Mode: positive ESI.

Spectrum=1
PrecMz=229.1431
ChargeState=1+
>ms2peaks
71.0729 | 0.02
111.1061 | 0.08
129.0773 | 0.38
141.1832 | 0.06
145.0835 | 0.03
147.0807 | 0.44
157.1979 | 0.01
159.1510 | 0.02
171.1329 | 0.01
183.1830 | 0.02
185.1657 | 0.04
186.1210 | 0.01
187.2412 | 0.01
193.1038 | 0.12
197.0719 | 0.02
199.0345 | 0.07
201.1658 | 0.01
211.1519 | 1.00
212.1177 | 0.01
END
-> Tentative composition C12H21O4+. A better scan would help confirm this. Some main peaks are unassigned, so the spectrum may be mixed. tR 505 s.

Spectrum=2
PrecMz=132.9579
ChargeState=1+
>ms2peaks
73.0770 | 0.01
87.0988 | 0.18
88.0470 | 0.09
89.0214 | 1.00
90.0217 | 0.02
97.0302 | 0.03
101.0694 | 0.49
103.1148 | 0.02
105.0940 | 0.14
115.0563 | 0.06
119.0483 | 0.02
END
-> Likely inorganic or metal-containing ion. A better scan would help confirm this. Estimated probability 0.56. tR 505 s.

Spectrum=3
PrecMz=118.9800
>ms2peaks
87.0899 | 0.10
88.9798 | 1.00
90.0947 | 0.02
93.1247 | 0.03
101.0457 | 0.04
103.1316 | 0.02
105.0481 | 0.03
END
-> Likely inorganic or metal-containing ion. A better scan would help confirm this. Estimated probability 0.78. tR 505 s.

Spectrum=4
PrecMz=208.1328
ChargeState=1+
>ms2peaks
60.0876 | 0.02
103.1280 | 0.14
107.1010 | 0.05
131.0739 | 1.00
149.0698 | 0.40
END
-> Tentative composition C12H18NO2+. A better scan would help confirm this. Estimated probability 0.81. tR 506 s.

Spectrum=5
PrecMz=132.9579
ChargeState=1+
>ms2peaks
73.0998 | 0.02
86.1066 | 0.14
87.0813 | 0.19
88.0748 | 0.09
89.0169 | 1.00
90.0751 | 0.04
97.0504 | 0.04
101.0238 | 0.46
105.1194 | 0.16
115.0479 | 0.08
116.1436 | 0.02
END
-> Likely inorganic or metal-containing ion. A better scan would help confirm this. Estimated probability 0.64. tR 506 s.

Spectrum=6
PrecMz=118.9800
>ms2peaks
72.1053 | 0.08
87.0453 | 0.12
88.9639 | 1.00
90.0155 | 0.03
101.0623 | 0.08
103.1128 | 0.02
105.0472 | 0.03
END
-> Likely inorganic or metal-containing ion. A better scan would help confirm this. Estimated probability 0.78. tR 506 s.

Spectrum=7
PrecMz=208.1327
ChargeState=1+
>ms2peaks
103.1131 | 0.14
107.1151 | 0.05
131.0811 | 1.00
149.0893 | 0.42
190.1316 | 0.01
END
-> Tentative composition C12H18NO2+. A better scan would help confirm this. Some main peaks are unassigned, so the spectrum may be mixed. tR 507 s.

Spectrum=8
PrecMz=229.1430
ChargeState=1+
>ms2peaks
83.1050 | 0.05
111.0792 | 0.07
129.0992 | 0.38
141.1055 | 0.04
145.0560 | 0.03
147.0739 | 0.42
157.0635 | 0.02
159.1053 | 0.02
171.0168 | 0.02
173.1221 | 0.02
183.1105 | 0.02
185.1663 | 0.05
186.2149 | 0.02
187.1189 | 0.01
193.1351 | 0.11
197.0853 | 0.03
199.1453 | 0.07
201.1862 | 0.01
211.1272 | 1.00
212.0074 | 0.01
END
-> Tentative composition C12H21O4+. A better scan would help confirm this. Some main peaks are unassigned, so the spectrum may be mixed. tR 507 s.

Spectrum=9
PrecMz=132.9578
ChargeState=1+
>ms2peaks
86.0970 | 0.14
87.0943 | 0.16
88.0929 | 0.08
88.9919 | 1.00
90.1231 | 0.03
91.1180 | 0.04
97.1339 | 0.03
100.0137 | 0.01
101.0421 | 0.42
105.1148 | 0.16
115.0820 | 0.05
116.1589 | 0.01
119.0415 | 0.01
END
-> Likely inorganic or metal-containing ion. A better scan would help confirm this. Estimated probability 0.68. tR 507 s.

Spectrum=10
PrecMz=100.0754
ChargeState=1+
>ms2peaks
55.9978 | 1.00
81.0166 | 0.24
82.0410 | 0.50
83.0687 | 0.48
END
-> Tentative composition C5H10NO+. A better scan would help confirm this. Some main peaks are unassigned, so the spectrum may be mixed. tR 507 s.

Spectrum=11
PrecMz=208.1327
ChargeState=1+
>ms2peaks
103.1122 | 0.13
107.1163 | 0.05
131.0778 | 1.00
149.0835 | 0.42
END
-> Tentative composition C12H18NO2+. Some main peaks are unassigned, so the spectrum may be mixed. tR 508 s.

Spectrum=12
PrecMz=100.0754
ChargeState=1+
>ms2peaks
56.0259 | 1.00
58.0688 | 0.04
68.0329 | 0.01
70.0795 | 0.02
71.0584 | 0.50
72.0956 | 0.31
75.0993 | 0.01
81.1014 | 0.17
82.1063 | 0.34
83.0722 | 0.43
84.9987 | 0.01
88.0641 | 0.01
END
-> Tentative composition C5H10NO+. Estimated probability 0.71. tR 508 s.

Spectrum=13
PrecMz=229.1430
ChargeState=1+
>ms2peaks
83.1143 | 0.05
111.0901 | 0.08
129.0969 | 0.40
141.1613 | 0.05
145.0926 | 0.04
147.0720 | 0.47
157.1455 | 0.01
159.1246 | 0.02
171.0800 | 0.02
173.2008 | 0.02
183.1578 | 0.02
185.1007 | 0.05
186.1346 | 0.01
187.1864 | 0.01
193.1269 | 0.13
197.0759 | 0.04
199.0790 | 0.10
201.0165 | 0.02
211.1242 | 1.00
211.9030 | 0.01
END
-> Tentative composition C12H21O4+. A better scan would help confirm this. Some main peaks are unassigned, so the spectrum may be mixed. tR 508 s.

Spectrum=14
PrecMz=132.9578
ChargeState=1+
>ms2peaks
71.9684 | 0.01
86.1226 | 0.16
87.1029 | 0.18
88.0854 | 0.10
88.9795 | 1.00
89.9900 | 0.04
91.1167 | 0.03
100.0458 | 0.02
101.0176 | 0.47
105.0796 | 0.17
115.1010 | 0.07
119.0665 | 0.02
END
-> Likely inorganic or metal-containing ion. A better scan would help confirm this. Estimated probability 0.69. tR 508 s.

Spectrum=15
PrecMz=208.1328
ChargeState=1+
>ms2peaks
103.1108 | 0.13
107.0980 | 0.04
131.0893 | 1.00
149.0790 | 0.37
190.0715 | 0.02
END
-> Tentative composition C12H18NO2+. A better scan would help confirm this. Some main peaks are unassigned, so the spectrum may be mixed. tR 509 s.

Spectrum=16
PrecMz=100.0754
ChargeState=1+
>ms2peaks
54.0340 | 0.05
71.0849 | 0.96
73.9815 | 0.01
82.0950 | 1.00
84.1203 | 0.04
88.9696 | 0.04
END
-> Tentative composition C5H10NO+. Some main peaks are unassigned, so the spectrum may be mixed. tR 509 s.

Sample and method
Source: Homo sapiens
MS platform: LTQ Orbitrap Velos (Thermo Scientific)
Material: maternal plasma
Dataset: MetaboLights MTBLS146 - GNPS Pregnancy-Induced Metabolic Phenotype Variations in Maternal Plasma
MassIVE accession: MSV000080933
